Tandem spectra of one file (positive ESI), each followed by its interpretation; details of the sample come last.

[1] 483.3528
237.0099 2
184.0731 3
129.1024 6
117.0914 18 C6H13O2+
101.0601 23 C5H9O2+
97.0287 3
86.0969 8
84.0812 9
70.0657 8
59.0499 100 C3H7O+
57.0342 11 C3H5O+
Which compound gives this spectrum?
[M+H]+ of C24H50O9; best candidate, uncertain: PPG (8), CC(O)COC(C)COC(C)COC(C)COC(C)COC(C)COC(C)COC(C)CO. Likely class: Organooxygen compounds. (p = 0.56). tR 2.0 min.
Candidates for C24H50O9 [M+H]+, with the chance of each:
- PPG (8), CC(O)COC(C)COC(C)COC(C)COC(C)COC(C)COC(C)COC(C)CO 0.56
- none of these 0.44

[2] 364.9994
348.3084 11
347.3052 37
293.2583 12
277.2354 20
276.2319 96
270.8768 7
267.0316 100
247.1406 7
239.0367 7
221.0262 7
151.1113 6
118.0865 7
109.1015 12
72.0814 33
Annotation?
Small ions: 118.0865 C5H12NO2+, 109.1015 C8H13+, 72.0814 C4H10N+. tR 2.0 min.

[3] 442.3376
396.9868 3
340.9605 21
252.9449 7
202.0646 9
175.1328 3
129.1020 7
127.0325 3
117.0912 31 C6H13O2+
115.0751 4
86.0969 7
84.0810 3
70.0657 7
59.0499 100 C3H7O+
57.0341 7 C3H5O+
Which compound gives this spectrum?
[M+NH4]+ of C21H44O8, probably PPG (7), CC(O)COC(C)COC(C)COC(C)COC(C)COC(C)COC(C)CO. Likely class: Organooxygen compounds. (p = 0.73). tR 2.0 min.
Candidates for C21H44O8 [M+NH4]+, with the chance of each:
- PPG (7), CC(O)COC(C)COC(C)COC(C)COC(C)COC(C)COC(C)CO 0.73
- none of these 0.27

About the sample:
Organism: Bathymodiolus brooksi
Instrument: Q Exactive
Preparation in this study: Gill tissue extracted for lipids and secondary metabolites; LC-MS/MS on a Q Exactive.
This injection: material: gill tissue
Data set: Bathymodiolus comp
Repository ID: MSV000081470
